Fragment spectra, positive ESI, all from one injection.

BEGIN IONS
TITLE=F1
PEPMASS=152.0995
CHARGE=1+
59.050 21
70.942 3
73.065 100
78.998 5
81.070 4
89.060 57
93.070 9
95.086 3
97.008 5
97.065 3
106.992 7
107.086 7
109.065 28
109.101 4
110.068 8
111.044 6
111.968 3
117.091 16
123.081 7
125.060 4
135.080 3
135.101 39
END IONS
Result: C6H15O4+; most likely C6H14O4 as [M+H]+. No structure assigned. Class: Organooxygen compounds. The selected precursor is its M+1 isotope peak. Confidence 0.90. tR 1.0 min.

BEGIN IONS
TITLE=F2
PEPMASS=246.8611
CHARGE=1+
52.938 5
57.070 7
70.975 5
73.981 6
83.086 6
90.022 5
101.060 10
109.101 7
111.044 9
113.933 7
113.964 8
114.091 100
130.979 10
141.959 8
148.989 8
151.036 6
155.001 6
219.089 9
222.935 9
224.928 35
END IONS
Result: Not annotated. tR 1.0 min.

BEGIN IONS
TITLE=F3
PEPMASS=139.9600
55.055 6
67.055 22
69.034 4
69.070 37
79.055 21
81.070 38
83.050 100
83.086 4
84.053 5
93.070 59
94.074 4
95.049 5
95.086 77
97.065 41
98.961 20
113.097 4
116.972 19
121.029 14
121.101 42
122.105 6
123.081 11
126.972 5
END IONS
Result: No confident match or formula. tR 3.4 min.

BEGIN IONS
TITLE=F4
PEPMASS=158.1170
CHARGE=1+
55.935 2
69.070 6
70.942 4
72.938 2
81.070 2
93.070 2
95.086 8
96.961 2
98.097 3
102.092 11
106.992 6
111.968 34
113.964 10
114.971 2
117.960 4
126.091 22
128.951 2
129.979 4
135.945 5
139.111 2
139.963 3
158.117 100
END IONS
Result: C8H16NO2+; most likely C8H15NO2 as [M+H]+. No structure assigned. tR 4.9 min.

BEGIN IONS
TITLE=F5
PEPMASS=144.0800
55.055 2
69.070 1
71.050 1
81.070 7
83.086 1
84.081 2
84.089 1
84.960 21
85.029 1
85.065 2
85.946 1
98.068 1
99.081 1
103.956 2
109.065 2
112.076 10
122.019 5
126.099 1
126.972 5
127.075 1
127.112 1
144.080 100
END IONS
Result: Small ions: 83.086 C6H11+, 81.070 C6H9+, 55.055 C4H7+. tR 5.1 min.

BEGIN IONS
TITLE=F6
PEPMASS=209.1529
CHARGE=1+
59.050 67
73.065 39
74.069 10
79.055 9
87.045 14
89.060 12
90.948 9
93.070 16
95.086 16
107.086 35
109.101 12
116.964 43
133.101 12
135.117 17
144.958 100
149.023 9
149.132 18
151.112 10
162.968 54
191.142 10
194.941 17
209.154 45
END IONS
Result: Tentative composition C13H21O2+. Confidence 0.65. tR 5.1 min.
Peaks:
209.154 C13H21O2+ (precursor)
191.142 C13H19O+ loss of H2O
151.112 C10H15O+ loss of C3H6O
149.132 C11H17+ loss of C2H4O2
135.117 C10H15+ loss of C3H6O2
133.101 C10H13+ loss of C3H8O2
109.101 C8H13+
107.086 C8H11+
95.086 C7H11+
93.070 C7H9+
87.045 C4H7O2+
79.055 C6H7+
73.065 C4H9O+
59.050 C3H7O+

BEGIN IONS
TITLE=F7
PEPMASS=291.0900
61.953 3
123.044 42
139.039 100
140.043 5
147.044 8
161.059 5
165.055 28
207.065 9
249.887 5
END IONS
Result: Ranked ion formulas (unconfirmed): C12H19O6S+ (score 0.18, explains 83%). tR 5.6 min.

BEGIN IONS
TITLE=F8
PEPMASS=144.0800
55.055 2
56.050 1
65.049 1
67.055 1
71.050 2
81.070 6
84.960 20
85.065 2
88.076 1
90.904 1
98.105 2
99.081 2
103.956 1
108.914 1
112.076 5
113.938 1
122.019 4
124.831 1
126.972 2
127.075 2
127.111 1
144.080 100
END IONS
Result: Small ions: 81.070 C6H9+, 67.055 C5H7+, 55.055 C4H7+. tR 5.8 min.

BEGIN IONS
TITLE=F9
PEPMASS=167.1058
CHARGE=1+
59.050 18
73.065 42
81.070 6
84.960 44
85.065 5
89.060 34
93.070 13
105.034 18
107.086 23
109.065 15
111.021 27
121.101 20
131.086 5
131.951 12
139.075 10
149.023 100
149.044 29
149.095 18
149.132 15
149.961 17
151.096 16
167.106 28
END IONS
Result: C10H15O2+; most likely C10H14O2 as [M+H]+. No structure assigned. tR 5.8 min.

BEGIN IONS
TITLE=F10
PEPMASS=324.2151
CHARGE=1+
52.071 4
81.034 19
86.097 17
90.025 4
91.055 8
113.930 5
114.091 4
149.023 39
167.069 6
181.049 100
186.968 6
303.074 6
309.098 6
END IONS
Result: Tentatively 3-(3,4-dihydroxyphenyl)-2-(nonylamino)propanoic acid, CCCCCCCCCNC(Cc1ccc(O)c(O)c1)C(=O)O or a related isomer (C18H29NO4, [M+H]+). Confidence 0.70. tR 7.6 min.
Peaks:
181.049 C9H9O4+
149.023 C8H5O3+
114.091 C6H12NO+
91.055 C7H7+
86.097 C5H12N+
81.034 C5H5O+
Ranked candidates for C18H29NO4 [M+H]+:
3-(3,4-dihydroxyphenyl)-2-(nonylamino)propanoic acid, CCCCCCCCCNC(Cc1ccc(O)c(O)c1)C(=O)O 0.37
CCCCCCCC(C)NC(Cc1ccc(O)c(O)c1)C(=O)O 0.12
other 0.51

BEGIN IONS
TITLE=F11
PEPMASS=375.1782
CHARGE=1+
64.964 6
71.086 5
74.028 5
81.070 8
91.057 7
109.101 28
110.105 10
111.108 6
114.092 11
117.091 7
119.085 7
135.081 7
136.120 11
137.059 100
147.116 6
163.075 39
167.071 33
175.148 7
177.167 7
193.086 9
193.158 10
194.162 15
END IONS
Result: Tentative composition C21H27O6+. Confidence 0.70. tR 7.7 min.
Peaks:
193.158 C13H21O+
193.086 C11H13O3+
175.148 C13H19+
167.071 C9H11O3+
163.075 C10H11O2+
147.116 C11H15+
137.059 C8H9O2+
135.081 C9H11O+
119.085 C9H11+
117.091 C6H13O2+
109.101 C8H13+
81.070 C6H9+
71.086 C5H11+
Ranked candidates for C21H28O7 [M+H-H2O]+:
COc1cc(CC(CO)C(CO)Cc2cc(OC)c(O)c(OC)c2)ccc1O 0.13
other 0.87

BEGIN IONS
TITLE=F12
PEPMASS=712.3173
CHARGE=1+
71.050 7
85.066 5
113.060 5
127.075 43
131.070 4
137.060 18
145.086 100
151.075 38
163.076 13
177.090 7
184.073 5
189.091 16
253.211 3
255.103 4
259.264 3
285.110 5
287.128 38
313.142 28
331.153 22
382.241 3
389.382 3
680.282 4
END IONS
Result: Tentative composition C34H50NO15+. Confidence 0.77. tR 8.0 min.
Peaks:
331.153 C19H23O5+
313.142 C19H21O4+
287.128 C17H19O4+
285.110 C17H17O4+
189.091 C12H13O2+
177.090 C11H13O2+
163.076 C10H11O2+
151.075 C9H11O2+
145.086 C7H13O3+
137.060 C8H9O2+
131.070 C6H11O3+
127.075 C7H11O2+
113.060 C6H9O2+
85.066 C5H9O+
71.050 C4H7O+

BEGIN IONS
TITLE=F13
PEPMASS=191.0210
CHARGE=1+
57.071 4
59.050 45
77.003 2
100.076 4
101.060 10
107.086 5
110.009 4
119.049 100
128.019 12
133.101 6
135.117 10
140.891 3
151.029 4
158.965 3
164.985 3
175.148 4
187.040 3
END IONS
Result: Small ions: 59.050 C3H7O+. tR 8.6 min.

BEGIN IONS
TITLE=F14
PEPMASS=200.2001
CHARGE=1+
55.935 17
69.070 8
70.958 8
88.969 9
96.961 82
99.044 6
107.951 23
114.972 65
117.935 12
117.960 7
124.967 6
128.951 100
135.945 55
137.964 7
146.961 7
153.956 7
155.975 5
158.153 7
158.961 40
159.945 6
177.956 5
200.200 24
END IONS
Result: Tentative composition C12H26NO+. Some main peaks are unassigned, so the spectrum may be mixed. tR 8.7 min.

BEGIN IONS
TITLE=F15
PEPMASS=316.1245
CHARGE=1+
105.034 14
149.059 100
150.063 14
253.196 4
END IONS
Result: Tentative composition C18H19O5+. The selected precursor is its M+1 isotope peak. Confidence 0.59. tR 9.4 min.

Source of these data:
The study covers: Bacteria, Fungi
Acquired on: Q Exactive Plus
Material: building material coupon swab
Setting: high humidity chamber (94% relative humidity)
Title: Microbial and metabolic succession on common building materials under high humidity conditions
